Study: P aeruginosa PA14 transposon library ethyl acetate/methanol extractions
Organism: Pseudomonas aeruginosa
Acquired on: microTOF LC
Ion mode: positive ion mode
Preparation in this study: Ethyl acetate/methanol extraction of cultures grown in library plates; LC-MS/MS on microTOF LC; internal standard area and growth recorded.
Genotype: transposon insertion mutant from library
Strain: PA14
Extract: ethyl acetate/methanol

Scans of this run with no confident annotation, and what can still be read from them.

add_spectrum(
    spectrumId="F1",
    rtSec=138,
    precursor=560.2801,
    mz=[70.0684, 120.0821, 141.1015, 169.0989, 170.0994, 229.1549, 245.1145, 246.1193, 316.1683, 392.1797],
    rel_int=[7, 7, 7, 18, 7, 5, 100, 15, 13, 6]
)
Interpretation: [M+H]+ of C27H37N5O8; probably CC(N)C(=O)N1CCCC1C(=O)NC(Cc1ccccc1)C(=O)N1CCCC1C(=O)NC(CCC(=O)O)C(=O)O or a near isomer.
Possible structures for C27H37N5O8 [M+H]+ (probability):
CC(N)C(=O)N1CCCC1C(=O)NC(Cc1ccccc1)C(=O)N1CCCC1C(=O)NC(CCC(=O)O)C(=O)O, p=74%
other, p=26%
Peak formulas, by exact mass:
120.0821 C8H10N+
141.1015 C7H13N2O+
169.0989 C8H13N2O2+
229.1549 C11H21N2O3+

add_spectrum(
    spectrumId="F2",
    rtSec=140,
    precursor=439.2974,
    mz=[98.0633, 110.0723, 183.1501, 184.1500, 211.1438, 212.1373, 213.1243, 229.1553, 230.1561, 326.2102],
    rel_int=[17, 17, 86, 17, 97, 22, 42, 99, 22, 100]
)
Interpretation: Likely formula C22H38N4O5 ([M+H]+, ion C22H39N4O5+). This scan alone may not settle the call.
Possible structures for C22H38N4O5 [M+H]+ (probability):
CCC(C)C(N)C(=O)N1CCCC1C(=O)NC(CC(C)C)C(=O)N1CCCC1C(=O)O (in silico), p=6%
CC(C)CC(N)C(=O)N1CCCC1C(=O)NC(CC(C)C)C(=O)N1CCCC1C(=O)O (in silico), p=5%
CCC(C)C(NC(=O)C1CCCN1C(=O)C(N)CC(C)C)C(=O)N1CCCC1C(=O)O (in silico), p=3%
other, p=86%
Peak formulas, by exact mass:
110.0723 C5H8N3+
183.1501 C10H19N2O+
211.1438 C11H19N2O2+
212.1373 C10H18N3O2+
213.1243 C10H17N2O3+
229.1553 C11H21N2O3+

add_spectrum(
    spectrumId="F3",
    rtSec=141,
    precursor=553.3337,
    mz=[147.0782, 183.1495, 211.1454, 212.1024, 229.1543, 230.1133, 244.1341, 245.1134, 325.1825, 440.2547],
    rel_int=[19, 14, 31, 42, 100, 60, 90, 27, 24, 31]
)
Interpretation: Ion formula probably C26H45N6O7+.
Peak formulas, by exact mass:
147.0782 C5H11N2O3+
183.1495 C10H19N2O+
211.1454 C11H19N2O2+
212.1024 C9H14N3O3+
229.1543 C11H21N2O3+
230.1133 C9H16N3O4+
244.1341 C15H18NO2+
325.1825 C10H25N6O6+

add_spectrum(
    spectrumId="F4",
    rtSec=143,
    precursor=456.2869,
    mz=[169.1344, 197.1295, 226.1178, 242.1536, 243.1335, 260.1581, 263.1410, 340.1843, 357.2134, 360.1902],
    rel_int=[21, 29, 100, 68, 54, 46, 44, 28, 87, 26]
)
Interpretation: Likely formula C21H37N5O6 ([M+H]+, ion C21H38N5O6+). This scan alone may not settle the call.
Possible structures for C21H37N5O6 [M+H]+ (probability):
CC(C)CC(NC(=O)C(CCC(N)=O)NC(=O)C1CCCN1C(=O)C(N)C(C)C)C(=O)O (in silico), p=12%
CCC(C)C(NC(=O)C(CCC(N)=O)NC(=O)C1CCCN1C(=O)C(N)C(C)C)C(=O)O (in silico), p=4%
other, p=84%
Peak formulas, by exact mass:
169.1344 C9H17N2O+
197.1295 C10H17N2O2+
226.1178 C10H16N3O3+
242.1536 C16H20NO+
243.1335 C11H19N2O4+
260.1581 C11H22N3O4+ (C10H16N2O2 lost)
340.1843 C16H26N3O5+ (C5H12N2O lost)
357.2134 C16H29N4O5+ (C5H9NO lost)

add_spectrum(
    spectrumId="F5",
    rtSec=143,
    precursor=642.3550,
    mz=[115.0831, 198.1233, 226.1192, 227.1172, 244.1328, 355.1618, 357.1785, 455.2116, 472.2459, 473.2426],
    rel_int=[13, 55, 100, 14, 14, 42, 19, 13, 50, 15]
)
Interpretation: Ion formula probably C28H48N7O10+. This scan alone may not settle the call.
Peak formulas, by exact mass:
198.1233 C9H16N3O2+
226.1192 C10H16N3O3+
227.1172 C14H15N2O+

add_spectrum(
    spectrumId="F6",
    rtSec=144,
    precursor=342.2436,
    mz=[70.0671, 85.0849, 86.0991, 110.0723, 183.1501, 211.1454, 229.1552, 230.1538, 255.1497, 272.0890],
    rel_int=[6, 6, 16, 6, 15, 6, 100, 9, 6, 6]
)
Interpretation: [M+H]+ of C17H31N3O4; probably diprotin A, CCC(C)C(N)C(=O)N1CCCC1C(=O)NC(C(=O)O)C(C)CC or a near isomer. This scan alone may not settle the call.
Possible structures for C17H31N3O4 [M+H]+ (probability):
diprotin A, CCC(C)C(N)C(=O)N1CCCC1C(=O)NC(C(=O)O)C(C)CC, p=18%
other, p=82%
Peak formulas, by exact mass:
110.0723 C5H8N3+
183.1501 C10H19N2O+ (C7H13NO3 lost)
211.1454 C11H19N2O2+ (C6H13NO2 lost)
229.1552 C11H21N2O3+ (C6H11NO lost)
230.1538 C15H20NO+ (C2H12N2O3 lost)

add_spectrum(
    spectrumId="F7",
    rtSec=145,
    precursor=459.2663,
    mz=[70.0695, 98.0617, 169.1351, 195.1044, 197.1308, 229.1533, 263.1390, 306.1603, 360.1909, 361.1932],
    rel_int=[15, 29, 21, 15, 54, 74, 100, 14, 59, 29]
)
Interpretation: Ion formula probably C24H35N4O5+. This scan alone may not settle the call.
Possible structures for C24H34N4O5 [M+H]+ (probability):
CC(C)C(N)C(=O)N1CCCC1C(=O)N1CCCC1C(=O)NC(Cc1ccccc1)C(=O)O (in silico), p=7%
CC(C)C(NC(=O)C1CCCN1)C(=O)N1CCCC1C(=O)NC(Cc1ccccc1)C(=O)O (in silico), p=4%
CC(C)C(N)C(=O)N1CCCC1C(=O)NC(Cc1ccccc1)C(=O)N1CCCC1C(=O)O (in silico), p=3%
other, p=86%
Peak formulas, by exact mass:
98.0617 C5H8NO+
169.1351 C9H17N2O+
197.1308 C15H17+
229.1533 C11H21N2O3+
263.1390 C14H19N2O3+ (C10H16N2O2 lost)
360.1909 C19H26N3O4+ (C5H9NO lost)

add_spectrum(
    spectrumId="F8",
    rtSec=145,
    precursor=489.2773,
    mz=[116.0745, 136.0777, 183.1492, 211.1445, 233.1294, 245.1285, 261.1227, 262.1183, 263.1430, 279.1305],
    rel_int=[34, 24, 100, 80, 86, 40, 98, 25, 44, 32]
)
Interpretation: Ion formula probably C25H37N4O6+. This scan alone may not settle the call.
Possible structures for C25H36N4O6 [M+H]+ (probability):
CC(C)CC(N)C(=O)N1CCCC1C(=O)NC(Cc1ccc(O)cc1)C(=O)N1CCCC1C(=O)O, p=15%
other, p=85%
Peak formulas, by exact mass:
183.1492 C10H19N2O+
211.1445 C11H19N2O2+
233.1294 C13H17N2O2+
245.1285 C14H17N2O2+
261.1227 C14H17N2O3+
262.1183 C13H16N3O3+
263.1430 C19H19O+
279.1305 C9H19N4O6+

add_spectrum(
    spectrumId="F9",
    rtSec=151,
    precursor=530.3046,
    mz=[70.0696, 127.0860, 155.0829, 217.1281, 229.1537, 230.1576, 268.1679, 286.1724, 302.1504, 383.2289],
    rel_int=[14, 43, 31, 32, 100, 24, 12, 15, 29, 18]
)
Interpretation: [M+H]+ of C27H39N5O6; a weak lead is CCC(C)C(NC(=O)C1CCCN1C(=O)CNC(=O)C1CCCN1C(=O)C(N)Cc1ccccc1)C(=O)O or something close to it. This scan alone may not settle the call.
Possible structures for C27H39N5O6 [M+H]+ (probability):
CCC(C)C(NC(=O)C1CCCN1C(=O)CNC(=O)C1CCCN1C(=O)C(N)Cc1ccccc1)C(=O)O, p=26%
CC(C)CC(NC(=O)C1CCCN1C(=O)CNC(=O)C1CCCN1C(=O)C(N)Cc1ccccc1)C(=O)O (in silico), p=6%
CCC(C)C(NC(=O)C1CCCN1C(=O)C(Cc1ccccc1)NC(=O)C1CCCN1C(=O)CN)C(=O)O, p=3%
other, p=65%
Peak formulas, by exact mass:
127.0860 C6H11N2O+
155.0829 C7H11N2O2+
217.1281 C8H17N4O3+
229.1537 C11H21N2O3+
286.1724 C8H24N5O6+
302.1504 C16H20N3O3+

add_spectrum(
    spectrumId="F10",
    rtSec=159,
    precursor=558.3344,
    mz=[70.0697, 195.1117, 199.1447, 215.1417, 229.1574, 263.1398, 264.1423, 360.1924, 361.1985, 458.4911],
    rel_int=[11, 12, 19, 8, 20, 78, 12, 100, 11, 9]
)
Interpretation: [M+H]+ of C29H43N5O6; probably CC(C)C(N)C(=O)NC(C(=O)N1CCCC1C(=O)N1CCCC1C(=O)NC(Cc1ccccc1)C(=O)O)C(C)C or a near isomer. Likely class: Polypeptides. This scan alone may not settle the call.
Possible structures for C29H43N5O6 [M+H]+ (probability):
CC(C)C(N)C(=O)NC(C(=O)N1CCCC1C(=O)N1CCCC1C(=O)NC(Cc1ccccc1)C(=O)O)C(C)C, p=73%
other, p=27%
Peak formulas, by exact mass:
195.1117 C10H15N2O2+
199.1447 C10H19N2O2+
215.1417 C15H19O+
229.1574 C16H21O+
263.1398 C14H19N2O3+
360.1924 C19H26N3O4+ (C10H18N2O2 lost)

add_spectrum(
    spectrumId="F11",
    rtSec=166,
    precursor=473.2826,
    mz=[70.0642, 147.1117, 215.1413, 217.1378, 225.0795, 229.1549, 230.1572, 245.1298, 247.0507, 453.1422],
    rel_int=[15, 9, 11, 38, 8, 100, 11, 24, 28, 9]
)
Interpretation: Likely formula C25H36N4O5 ([M+H]+, ion C25H37N4O5+). This scan alone may not settle the call.
Possible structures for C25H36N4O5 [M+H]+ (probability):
CCC(C)C(NC(=O)C1CCCN1C(=O)C(Cc1ccccc1)NC(=O)C1CCCN1)C(=O)O (in silico), p=14%
other, p=86%
Peak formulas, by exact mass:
70.0642 C4H8N+
147.1117 C6H15N2O2+
225.0795 C12H9N4O+
229.1549 C11H21N2O3+

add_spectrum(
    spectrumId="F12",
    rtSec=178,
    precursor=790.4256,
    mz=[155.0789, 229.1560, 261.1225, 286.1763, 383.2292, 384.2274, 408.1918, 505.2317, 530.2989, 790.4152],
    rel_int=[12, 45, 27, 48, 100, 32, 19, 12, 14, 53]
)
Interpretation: [M+H]+ of C41H55N7O9; a weak lead is CCC(C)C(NC(=O)C1CCCN1C(=O)CNC(=O)C1CCCN1C(=O)C(Cc1ccccc1)NC(=O)C1CCCN1C(=O)C(N)Cc1ccc(O)cc1)C(=O)O or something close to it.
Possible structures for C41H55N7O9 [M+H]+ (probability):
CCC(C)C(NC(=O)C1CCCN1C(=O)CNC(=O)C1CCCN1C(=O)C(Cc1ccccc1)NC(=O)C1CCCN1C(=O)C(N)Cc1ccc(O)cc1)C(=O)O, p=65%
other, p=35%
Peak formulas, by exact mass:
261.1225 C14H17N2O3+
790.4152 C41H56N7O9+ (precursor)

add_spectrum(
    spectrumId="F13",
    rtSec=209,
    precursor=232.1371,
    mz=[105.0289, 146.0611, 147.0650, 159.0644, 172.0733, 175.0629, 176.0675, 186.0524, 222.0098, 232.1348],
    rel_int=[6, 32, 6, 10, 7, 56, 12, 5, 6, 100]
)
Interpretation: Reads as calcium adduct ion (CaC13H22N+). This scan alone may not settle the call.

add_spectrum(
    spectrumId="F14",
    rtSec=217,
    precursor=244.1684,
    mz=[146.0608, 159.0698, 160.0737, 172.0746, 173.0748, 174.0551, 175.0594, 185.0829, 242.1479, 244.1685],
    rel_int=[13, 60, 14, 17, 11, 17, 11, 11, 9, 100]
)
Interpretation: Ion formula probably C16H22NO+.

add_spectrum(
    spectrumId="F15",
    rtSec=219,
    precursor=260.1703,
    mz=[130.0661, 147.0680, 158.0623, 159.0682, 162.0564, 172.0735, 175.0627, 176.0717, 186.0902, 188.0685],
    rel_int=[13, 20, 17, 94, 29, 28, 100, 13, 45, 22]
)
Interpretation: Reads as calcium adduct ion (CaC15H26N+).
